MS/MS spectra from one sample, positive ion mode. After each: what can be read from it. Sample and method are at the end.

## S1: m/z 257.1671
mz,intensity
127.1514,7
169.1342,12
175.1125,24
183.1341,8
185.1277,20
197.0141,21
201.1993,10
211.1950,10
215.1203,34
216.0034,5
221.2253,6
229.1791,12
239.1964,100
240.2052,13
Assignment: Neutral losses: C3H6 to 215.1203. By mass alone: 169.1342 C9H17N2O+. No formula scored well. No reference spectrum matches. Retention 6.9 min.

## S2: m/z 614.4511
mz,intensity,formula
104.1068,30,C5H14NO+
555.3774,100,C29H57NaO6P+ (C3H9N lost)
614.4518,24,precursor
Assignment: Tentatively the lipid LPC O-24:1 (C32H66NO6P, [M+Na]+). Another ion of the same compound would help confirm this. Retention 41.0 min.

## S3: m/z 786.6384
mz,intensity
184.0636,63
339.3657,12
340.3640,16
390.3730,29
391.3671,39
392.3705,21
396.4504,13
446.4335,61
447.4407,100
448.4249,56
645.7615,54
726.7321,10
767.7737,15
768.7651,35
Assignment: Tentative composition C45H89NO7P+. This scan alone may not settle the call. Retention 63.2 min.

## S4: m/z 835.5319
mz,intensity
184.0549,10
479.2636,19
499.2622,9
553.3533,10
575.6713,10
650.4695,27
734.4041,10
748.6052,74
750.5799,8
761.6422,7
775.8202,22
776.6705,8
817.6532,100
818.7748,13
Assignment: Tentative composition C43H80O13P+. Another ion of the same compound would help confirm this. Much of the strong signal is not assigned to this ion. Retention 44.3 min.

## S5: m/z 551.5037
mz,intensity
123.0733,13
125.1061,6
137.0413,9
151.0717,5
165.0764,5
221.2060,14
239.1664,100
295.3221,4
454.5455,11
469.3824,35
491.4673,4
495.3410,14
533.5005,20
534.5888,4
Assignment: Composition C35H67O4+; not identified further. This scan alone may not settle the call. Retention 48.1 min.

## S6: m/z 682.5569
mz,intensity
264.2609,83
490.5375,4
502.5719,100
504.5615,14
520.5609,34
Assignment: Likely inorganic or metal-containing ion. Retention 52.4 min.

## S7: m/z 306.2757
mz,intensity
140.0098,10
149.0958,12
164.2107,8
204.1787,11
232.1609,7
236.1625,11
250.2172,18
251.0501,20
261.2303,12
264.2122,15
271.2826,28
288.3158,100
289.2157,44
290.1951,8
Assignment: Tentative composition C18H37NNaO+. Another ion of the same compound would help confirm this. Much of the strong signal is not assigned to this ion. Retention 18.1 min.

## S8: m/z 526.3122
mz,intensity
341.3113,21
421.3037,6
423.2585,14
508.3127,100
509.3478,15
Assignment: Tentative composition C24H49NO9P+. Much of the strong signal is not assigned to this ion. Retention 21.2 min.

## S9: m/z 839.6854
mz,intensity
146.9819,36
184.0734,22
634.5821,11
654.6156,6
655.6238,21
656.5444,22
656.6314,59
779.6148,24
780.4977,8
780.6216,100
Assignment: Tentatively the lipid SM 42:1;O2 (C47H95N2O6P, [M+Na]+). The selected precursor is its M+2 isotope peak. Retention 61.9 min.

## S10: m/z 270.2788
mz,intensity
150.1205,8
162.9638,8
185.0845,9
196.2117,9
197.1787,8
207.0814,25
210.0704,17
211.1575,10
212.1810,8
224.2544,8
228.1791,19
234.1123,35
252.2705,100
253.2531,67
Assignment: Tentative composition C17H36NO+. Retention 36.9 min.

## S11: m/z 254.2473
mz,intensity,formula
95.0853,3,C7H11+
97.1010,5,C7H13+
109.1010,3,C8H13+
114.0913,5,C6H12NO+
121.1012,3,C9H13+
123.1167,3,C9H15+
128.1069,4,C7H14NO+
135.1168,5,C10H15+
142.1228,3,C8H16NO+
149.1326,5,
163.1482,3,
219.2108,24,C16H27+ (H2O + NH3 lost)
237.2213,24,C16H29O+ (NH3 lost)
254.2478,100,precursor
Assignment: Tentatively the lipid FA 16:1 amide (C16H31NO, [M+H]+). Retention 39.6 min.

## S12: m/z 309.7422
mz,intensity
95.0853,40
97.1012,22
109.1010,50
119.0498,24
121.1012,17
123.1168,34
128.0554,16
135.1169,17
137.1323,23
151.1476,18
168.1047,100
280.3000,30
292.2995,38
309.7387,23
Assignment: By mass alone: 109.1010 C8H13+, 97.1012 C7H13+, 95.0853 C7H11+. No formula scored well. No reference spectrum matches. Retention 25.2 min.

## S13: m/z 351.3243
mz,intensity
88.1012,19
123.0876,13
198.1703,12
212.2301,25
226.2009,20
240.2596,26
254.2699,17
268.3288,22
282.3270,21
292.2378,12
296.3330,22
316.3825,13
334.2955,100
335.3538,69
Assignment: No formula scored well. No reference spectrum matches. Retention 36.1 min.

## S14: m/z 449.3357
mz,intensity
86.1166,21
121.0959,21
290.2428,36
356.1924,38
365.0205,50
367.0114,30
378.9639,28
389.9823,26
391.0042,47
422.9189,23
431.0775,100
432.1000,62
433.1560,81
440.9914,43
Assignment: No formula scored well. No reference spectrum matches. Retention 1.5 min.

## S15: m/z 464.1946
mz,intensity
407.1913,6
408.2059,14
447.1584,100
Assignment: Ranked ion formulas (unconfirmed): C29H26N3O3+ (score 0.48, explains 67%). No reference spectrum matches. Retention 15.5 min.

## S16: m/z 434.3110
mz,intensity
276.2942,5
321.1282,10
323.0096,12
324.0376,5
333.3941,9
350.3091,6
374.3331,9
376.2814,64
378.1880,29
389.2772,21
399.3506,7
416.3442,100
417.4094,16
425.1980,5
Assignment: Composition C23H40N5O3+; not identified further. Another ion of the same compound would help confirm this. Retention 9.3 min.

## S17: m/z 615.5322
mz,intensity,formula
91.0537,25,C7H7+
93.0696,81,C7H9+
95.0853,100,C7H11+
97.1009,27,C7H13+
107.0853,51,C8H11+
109.1011,52,C8H13+
119.0859,17,C9H11+
121.1013,52,C9H13+
123.1170,21,C9H15+
131.0858,17,C10H11+
135.1169,37,C10H15+
145.1017,17,C11H13+
191.1794,23,C14H23+
341.3050,99,C21H41O3+
Assignment: Tentative composition C40H71O4+. Likely class: Glycerolipids. Retention 51.3 min.

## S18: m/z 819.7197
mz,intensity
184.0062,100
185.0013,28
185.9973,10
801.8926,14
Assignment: Tentative composition C47H98N2O6P+. The selected precursor is its M+2 isotope peak. Retention 65.2 min.

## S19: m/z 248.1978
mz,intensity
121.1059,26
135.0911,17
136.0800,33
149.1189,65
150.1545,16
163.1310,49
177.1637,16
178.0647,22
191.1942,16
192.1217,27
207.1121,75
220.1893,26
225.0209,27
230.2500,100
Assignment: Tentative composition C14H27NNaO+. Another ion of the same compound would help confirm this. Much of the strong signal is not assigned to this ion. Retention 15.9 min.

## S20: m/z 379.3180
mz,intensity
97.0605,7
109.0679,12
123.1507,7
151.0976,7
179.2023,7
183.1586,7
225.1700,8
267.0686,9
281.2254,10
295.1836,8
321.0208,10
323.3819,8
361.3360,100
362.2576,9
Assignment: By mass alone: 151.0976 C7H11N4+. No formula scored well. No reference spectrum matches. Retention 40.8 min.

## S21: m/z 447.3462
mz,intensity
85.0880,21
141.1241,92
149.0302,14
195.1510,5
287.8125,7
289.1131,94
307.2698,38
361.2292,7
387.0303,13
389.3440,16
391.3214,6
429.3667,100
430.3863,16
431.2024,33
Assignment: Tentative composition C28H47O4+. This scan alone may not settle the call. Much of the strong signal is not assigned to this ion. Retention 37.0 min.

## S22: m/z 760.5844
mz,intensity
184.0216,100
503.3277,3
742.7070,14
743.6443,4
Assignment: Tentative composition C42H83NO8P+. This scan alone may not settle the call. Retention 34.8 min.

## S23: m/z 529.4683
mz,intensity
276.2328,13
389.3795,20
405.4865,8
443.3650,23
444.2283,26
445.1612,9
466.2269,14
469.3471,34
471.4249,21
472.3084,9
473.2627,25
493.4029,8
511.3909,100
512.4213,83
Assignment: Tentative composition C32H62N2NaO2+. Another ion of the same compound would help confirm this. Much of the strong signal is not assigned to this ion. Retention 21.0 min.

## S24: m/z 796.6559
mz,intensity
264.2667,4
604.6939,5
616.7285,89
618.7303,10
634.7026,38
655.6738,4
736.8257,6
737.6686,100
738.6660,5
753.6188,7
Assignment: Tentative composition C47H91NO6P+. Another ion of the same compound would help confirm this. Retention 61.8 min.

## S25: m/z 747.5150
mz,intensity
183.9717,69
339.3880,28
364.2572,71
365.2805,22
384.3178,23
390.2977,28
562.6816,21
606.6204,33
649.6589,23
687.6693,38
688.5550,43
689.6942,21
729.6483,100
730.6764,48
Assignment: Tentative composition C40H76O10P+. Another ion of the same compound would help confirm this. Much of the strong signal is not assigned to this ion. Retention 43.1 min.

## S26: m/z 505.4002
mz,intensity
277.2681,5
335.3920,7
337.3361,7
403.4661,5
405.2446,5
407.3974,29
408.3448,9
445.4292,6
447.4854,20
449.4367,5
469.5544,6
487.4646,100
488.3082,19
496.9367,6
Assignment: Tentative composition C30H53N2O4+. This scan alone may not settle the call. Retention 48.0 min.

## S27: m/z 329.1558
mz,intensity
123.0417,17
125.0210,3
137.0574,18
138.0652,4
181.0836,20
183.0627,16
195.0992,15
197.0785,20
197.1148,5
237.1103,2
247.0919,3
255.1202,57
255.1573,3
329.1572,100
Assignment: Ranked ion formulas (unconfirmed): C14H26NaO7+ (score 0.18, explains 92%). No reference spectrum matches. Retention 3.2 min.

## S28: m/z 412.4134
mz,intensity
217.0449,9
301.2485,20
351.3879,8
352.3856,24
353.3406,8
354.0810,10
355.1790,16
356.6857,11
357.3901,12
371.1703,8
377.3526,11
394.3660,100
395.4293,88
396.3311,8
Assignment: Tentative composition C26H54NO2+. Much of the strong signal is not assigned to this ion. Retention 30.1 min.

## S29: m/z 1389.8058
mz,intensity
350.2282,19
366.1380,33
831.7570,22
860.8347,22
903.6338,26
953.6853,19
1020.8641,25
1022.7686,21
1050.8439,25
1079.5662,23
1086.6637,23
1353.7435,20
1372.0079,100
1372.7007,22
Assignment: Tentative composition C66H121N2O28+. Retention 44.8 min.

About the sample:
Sample origin: Homo sapiens
Acquired on: LTQ Orbitrap Velos
Time: 24 hours
Method: lipidomics, positive mode
Treatment: mock infection
Material: Calu-3 2B4 cells
Data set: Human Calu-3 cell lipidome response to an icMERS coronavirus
